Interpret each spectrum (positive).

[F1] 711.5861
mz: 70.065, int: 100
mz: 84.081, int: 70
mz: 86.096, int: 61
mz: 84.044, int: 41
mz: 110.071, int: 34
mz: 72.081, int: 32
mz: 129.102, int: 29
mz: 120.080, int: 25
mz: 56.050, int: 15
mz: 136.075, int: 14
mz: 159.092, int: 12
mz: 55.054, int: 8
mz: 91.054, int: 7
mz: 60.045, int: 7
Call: Ranked ion formulas (unconfirmed): C41H79N2O7+ (91% of fragment height). Assuming C41H79N2O7+: fragments: 159.092 C10H11N2+, 136.075 C8H10NO+, 129.102 C6H13N2O+, 120.080 C8H10N+, 91.054 C7H7+, 86.096 C5H12N+, 84.081 C5H10N+, 84.044 C4H6NO+, 72.081 C4H10N+, 70.065 C4H8N+, 60.045 C2H6NO+, 56.050 C3H6N+, 55.054 C4H7+. Retention 362 s.

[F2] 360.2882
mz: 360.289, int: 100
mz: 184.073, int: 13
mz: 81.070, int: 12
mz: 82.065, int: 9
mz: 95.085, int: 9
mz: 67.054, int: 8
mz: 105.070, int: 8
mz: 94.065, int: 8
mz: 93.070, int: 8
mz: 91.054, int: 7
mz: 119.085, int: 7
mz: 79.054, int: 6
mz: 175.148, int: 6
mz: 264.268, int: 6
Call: Low-mass fragments fit 119.085 C9H11+, 105.070 C8H9+, 95.085 C7H11+, 94.065 C6H8N+, 93.070 C7H9+, 91.054 C7H7+, 82.065 C5H8N+, 81.070 C6H9+, 79.054 C6H7+, 67.054 C5H7+. Often a marker: 91.054 (benzyl or tropylium); isomers are possible. Retention 206 s.

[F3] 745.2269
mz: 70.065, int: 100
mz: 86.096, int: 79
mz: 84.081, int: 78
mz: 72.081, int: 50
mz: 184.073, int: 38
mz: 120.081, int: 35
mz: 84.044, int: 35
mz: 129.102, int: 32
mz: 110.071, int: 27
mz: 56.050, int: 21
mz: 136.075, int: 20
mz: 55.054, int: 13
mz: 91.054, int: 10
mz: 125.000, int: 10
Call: Low-mass fragments fit 136.075 C8H10NO+, 129.102 C6H13N2O+, 120.081 C8H10N+, 110.071 C5H8N3+, 91.054 C7H7+, 86.096 C5H12N+, 84.081 C5H10N+, 84.044 C4H6NO+, 72.081 C4H10N+, 70.065 C4H8N+, 56.050 C3H6N+, 55.054 C4H7+. Often a marker: 136.075 (tyrosine immonium), 120.081 (phenylalanine immonium), 110.071 (histidine immonium); isomers are possible. Ranked ion formulas (unconfirmed): C25H42N6O18P+ (97% of fragment height). Retention 350 s.

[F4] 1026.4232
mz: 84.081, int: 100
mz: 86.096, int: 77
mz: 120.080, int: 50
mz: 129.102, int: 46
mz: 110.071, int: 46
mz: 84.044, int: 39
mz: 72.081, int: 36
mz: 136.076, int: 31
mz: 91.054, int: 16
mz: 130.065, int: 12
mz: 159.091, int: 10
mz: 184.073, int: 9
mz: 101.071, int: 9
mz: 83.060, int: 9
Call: [M+H]+ of C45H63N13O11S2; a weak lead is NCCCC(NC(=O)C1CCCN1C(=O)C1CSSCC(N)C(=O)NC(Cc2ccccc2)C(=O)NC(Cc2ccccc2)C(=O)NC(CCC(N)=O)C(=O)NC(CC(N)=O)C(=O)N1)C(=O)NCC(N)=O or something close to it. Retention 347 s.
Peak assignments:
72.081: C4H10N+
83.060: C4H7N2+
84.044: C4H6NO+
84.081: C5H10N+
86.096: C5H12N+
91.054: C7H7+
101.071: C4H9N2O+
110.071: C5H8N3+
120.080: C8H10N+
129.102: C6H13N2O+
130.065: C9H8N+
136.076: C8H10NO+
159.091: C10H11N2+

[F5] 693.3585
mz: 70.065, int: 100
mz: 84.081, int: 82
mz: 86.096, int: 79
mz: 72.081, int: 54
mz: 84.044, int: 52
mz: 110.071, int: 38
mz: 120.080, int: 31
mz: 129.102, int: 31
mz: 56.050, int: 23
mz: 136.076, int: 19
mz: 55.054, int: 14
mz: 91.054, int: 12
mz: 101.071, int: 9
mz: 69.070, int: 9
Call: Low-mass fragments fit 136.076 C8H10NO+, 129.102 C6H13N2O+, 120.080 C8H10N+, 110.071 C5H8N3+, 101.071 C4H9N2O+, 91.054 C7H7+, 86.096 C5H12N+, 84.081 C5H10N+, 84.044 C4H6NO+, 72.081 C4H10N+, 70.065 C4H8N+, 69.070 C5H9+, 56.050 C3H6N+, 55.054 C4H7+. Often a marker: 136.076 (tyrosine immonium), 120.080 (phenylalanine immonium), 110.071 (histidine immonium); isomers are possible. Retention 353 s.

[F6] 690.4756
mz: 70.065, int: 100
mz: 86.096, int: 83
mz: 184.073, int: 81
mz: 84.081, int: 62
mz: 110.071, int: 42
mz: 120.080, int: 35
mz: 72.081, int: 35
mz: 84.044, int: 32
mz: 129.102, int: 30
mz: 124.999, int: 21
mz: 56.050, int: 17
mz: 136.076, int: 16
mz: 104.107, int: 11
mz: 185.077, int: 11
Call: Low-mass fragments fit 136.076 C8H10NO+, 129.102 C6H13N2O+, 120.080 C8H10N+, 110.071 C5H8N3+, 104.107 C5H14NO+, 86.096 C5H12N+, 84.081 C5H10N+, 84.044 C4H6NO+, 72.081 C4H10N+, 70.065 C4H8N+, 56.050 C3H6N+. Often a marker: 136.076 (tyrosine immonium), 120.080 (phenylalanine immonium), 110.071 (histidine immonium); isomers are possible. Retention 345 s.

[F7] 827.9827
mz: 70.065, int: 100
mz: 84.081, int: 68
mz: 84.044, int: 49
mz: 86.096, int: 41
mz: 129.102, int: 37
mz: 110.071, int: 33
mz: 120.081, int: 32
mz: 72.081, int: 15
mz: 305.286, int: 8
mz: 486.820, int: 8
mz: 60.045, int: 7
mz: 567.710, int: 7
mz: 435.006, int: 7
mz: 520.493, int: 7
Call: Low-mass fragments fit 129.102 C6H13N2O+, 120.081 C8H10N+, 110.071 C5H8N3+, 86.096 C5H12N+, 84.081 C5H10N+, 84.044 C4H6NO+, 72.081 C4H10N+, 70.065 C4H8N+, 60.045 C2H6NO+. Often a marker: 120.081 (phenylalanine immonium), 110.071 (histidine immonium), 86.096 (leucine or isoleucine immonium); isomers are possible. Retention 366 s.

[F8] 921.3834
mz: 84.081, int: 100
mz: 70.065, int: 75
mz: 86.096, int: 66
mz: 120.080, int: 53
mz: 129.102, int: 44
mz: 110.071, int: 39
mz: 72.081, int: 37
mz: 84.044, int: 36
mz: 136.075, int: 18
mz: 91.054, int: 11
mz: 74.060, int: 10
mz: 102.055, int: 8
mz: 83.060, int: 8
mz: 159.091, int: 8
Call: Low-mass fragments fit 159.091 C10H11N2+, 136.075 C8H10NO+, 129.102 C6H13N2O+, 120.080 C8H10N+, 110.071 C5H8N3+, 102.055 C4H8NO2+, 91.054 C7H7+, 86.096 C5H12N+, 84.081 C5H10N+, 84.044 C4H6NO+, 83.060 C4H7N2+, 74.060 C3H8NO+, 72.081 C4H10N+, 70.065 C4H8N+. Often a marker: 136.075 (tyrosine immonium), 120.080 (phenylalanine immonium), 110.071 (histidine immonium); isomers are possible. Retention 350 s.

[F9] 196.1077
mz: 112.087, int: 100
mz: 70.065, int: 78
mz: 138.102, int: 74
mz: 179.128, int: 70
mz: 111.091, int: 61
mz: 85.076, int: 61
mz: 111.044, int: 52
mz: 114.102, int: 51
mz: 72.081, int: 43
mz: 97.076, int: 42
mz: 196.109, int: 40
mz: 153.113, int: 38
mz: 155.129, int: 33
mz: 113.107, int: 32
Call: [M+H]+ of C9H13N3O2; a weak lead is 1-(1H-imidazol-5-ylmethyl)pyrrolidine-2-carboxylic acid, O=C(O)C1CCCN1Cc1cnc[nH]1 or something close to it. Retention 293 s.
Possible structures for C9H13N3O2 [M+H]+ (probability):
0.34 1-(1H-imidazol-5-ylmethyl)pyrrolidine-2-carboxylic acid, O=C(O)C1CCCN1Cc1cnc[nH]1
0.05 3-(1H-imidazol-5-yl)-2-(prop-2-enylamino)propanoic acid, C=CCNC(Cc1cnc[nH]1)C(=O)O
0.61 other
Peak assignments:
70.065: C4H8N+
72.081: C4H10N+
85.076: C4H9N2+
97.076: C5H9N2+ (C4H5NO2 lost)
111.044: C6H7O2+ (C3H7N3 lost)
111.091: C6H11N2+ (C3H3NO2 lost)
112.087: C5H10N3+ (C4H4O2 lost)
113.107: C6H13N2+ (C3HNO2 lost)
114.102: C5H12N3+ (C4H2O2 lost)
138.102: C7H12N3+ (C2H2O2 lost)
196.109: C9H14N3O2+ precursor

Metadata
Sample origin: Mus musculus
Instrument: Q Exactive
Stomach position: middle
Method: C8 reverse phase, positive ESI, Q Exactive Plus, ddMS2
Material: stomach tissue
Health: Chagas disease (infected)
Time: 12 days
Data set: Mice GIMap Stomach Positive
